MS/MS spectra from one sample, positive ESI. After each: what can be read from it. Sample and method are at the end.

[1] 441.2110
89.0595 30 C4H9O2+
121.0632 45
123.0424 100
133.0895 32
137.0617 36
165.0914 38 C10H13O2+
181.0849 70 C10H13O3+
193.0843 49
197.0806 30 C10H13O4+
219.1009 39 C13H15O3+
237.1095 58
239.1268 34
251.1229 30 C12H20NaO4+
253.1025 33 C11H18NaO5+
267.1257 30
439.1853 34
Call: C20H34NaO9+; most likely C20H34O9 as [M+Na]+. No structure assigned. This scan alone may not settle the call. It comes off at 11.2 min.

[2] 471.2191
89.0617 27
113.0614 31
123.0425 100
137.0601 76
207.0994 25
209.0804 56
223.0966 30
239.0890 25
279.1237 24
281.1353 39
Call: Ranked ion formulas (unconfirmed): C27H35O5S+, score 0.23; C23H35O10+, score 0.09; C30H31O5+, score 0.08. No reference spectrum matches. It comes off at 10.3 min.

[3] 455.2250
123.0405 100
165.0536 40
179.1039 44 C7H11N6+
181.0850 88
193.0852 58
197.0792 41
209.0789 62
221.1138 35 C9H13N6O+
253.1410 43 C10H17N6O2+
295.1465 40 C15H23N2O2S+
325.1661 76
453.1846 49
453.2464 38
455.2200 73 C23H31N6O2S+ precursor
Call: Tentative composition C23H31N6O2S+. This scan alone may not settle the call. It comes off at 11.0 min.

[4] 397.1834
121.0639 79 C8H9O+
137.0616 24
193.0840 43
207.0974 46 C10H16NaO3+
209.0806 100
223.0981 25
253.1424 28
281.1430 27
395.1671 39
395.2074 29
397.1822 54 C18H30NaO8+ precursor
Call: C18H30NaO8+; most likely C18H30O8 as [M+Na]+. No structure assigned. This scan alone may not settle the call. It comes off at 12.1 min.

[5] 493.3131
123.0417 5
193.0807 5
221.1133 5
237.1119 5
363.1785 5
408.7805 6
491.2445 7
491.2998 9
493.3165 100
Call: Tentative composition C26H46NaO7+. This scan alone may not settle the call. It comes off at 11.6 min.

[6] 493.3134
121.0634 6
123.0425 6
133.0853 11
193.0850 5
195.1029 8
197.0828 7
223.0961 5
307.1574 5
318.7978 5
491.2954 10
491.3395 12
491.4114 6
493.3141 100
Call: Tentative composition C26H46NaO7+. This scan alone may not settle the call. It comes off at 10.8 min.

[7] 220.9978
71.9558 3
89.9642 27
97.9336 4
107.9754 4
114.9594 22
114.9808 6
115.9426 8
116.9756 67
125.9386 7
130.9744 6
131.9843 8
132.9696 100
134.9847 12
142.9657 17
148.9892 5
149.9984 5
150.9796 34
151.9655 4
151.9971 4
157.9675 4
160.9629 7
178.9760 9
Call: Likely inorganic or metal-containing ion. It comes off at 12.3 min.

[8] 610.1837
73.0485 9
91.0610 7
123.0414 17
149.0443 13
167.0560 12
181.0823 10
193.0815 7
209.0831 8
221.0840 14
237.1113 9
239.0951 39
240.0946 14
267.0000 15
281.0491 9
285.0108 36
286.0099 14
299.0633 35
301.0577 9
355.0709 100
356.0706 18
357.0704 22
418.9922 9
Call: Likely siloxane background ion. This scan alone may not settle the call. It comes off at 10.8 min.

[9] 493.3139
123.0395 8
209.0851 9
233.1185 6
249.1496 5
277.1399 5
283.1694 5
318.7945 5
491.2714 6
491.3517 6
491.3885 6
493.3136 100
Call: Tentative composition C26H46NaO7+. This ion alone may not settle the call. It comes off at 10.4 min.

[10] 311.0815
92.0500 34 C6H6N+
108.0454 41 C6H6NO+
109.0480 5
127.0509 5 C5H7N2O2+
141.0541 4 C7H9O3+
154.0641 10
155.0704 8 C8H11O3+
156.0125 42
156.0773 100 C6H10N3O2+
157.0815 9
173.0605 8
218.0243 5
230.0827 3
245.1020 8 C12H13N4O2+ (H2O2S lost)
311.0823 18 C12H15N4O4S+ precursor
Call: [M+H]+ of C12H14N4O4S, probably Sulfadimethoxine, COc1cc(NS(=O)(=O)c2ccc(N)cc2)nc(OC)n1. It comes off at 3.7 min.
Possible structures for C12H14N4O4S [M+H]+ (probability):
  Sulfadimethoxine, COc1cc(NS(=O)(=O)c2ccc(N)cc2)nc(OC)n1, p=79%
  sulphamoprine, COc1cc(OC)nc(NS(=O)(=O)c2ccc(N)cc2)n1, p=9%
  Sulfadoxine, COc1ncnc(NS(=O)(=O)c2ccc(N)cc2)c1OC, p=5%
  other, p=7%

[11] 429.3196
121.0638 5 C8H9O+
123.0431 8
209.0783 11
221.1189 6
427.3064 8
429.3203 100 C24H45O6+ precursor
Call: Tentative composition C24H45O6+. It comes off at 11.2 min.

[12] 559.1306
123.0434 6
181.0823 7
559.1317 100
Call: Likely siloxane background ion. This scan alone may not settle the call. It comes off at 8.3 min.

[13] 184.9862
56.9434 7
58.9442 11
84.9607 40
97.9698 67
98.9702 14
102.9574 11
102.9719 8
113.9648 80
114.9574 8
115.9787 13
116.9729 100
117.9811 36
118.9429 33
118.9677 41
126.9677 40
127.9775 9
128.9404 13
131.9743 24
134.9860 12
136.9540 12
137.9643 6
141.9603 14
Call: Likely inorganic or metal-containing ion. It comes off at 12.2 min.

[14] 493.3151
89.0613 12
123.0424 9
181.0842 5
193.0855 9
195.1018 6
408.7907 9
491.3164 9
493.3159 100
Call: Tentative composition C26H46NaO7+. This ion alone may not settle the call. It comes off at 10.5 min.

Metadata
Mass spectrometer: maXis
Run type: blank
Project: Urine Storage Study 5.16.22
Repository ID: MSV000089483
